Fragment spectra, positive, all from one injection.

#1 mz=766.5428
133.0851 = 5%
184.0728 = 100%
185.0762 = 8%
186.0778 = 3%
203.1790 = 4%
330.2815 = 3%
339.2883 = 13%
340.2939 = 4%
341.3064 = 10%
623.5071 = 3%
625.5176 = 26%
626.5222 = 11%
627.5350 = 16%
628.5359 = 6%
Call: Mass differences fit C2H8NO4P to 625.5176. Ion formula probably C43H77NO8P+. Likely class: Glycerophospholipids. This scan alone may not settle the call. Elutes at 9.5 min.

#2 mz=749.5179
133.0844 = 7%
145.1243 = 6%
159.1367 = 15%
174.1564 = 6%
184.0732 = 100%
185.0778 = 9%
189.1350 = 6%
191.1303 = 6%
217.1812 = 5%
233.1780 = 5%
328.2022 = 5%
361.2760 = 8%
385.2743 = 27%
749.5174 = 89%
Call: Tentatively the lipid SM 37:7;O3 (C42H73N2O7P, [M+H]+). This scan alone may not settle the call. Elutes at 9.8 min.

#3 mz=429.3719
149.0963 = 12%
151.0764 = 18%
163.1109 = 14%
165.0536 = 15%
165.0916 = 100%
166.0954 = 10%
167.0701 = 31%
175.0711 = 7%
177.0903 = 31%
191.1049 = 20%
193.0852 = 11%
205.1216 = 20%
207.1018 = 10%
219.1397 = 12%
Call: Ion formula C29H49O2+; adduct and structure open. This scan alone may not settle the call. Elutes at 9.8 min.

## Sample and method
Organism or sample type: Homo sapiens
Acquired on: maXis
Material: plasma
Title: S aureus infection biomarkers
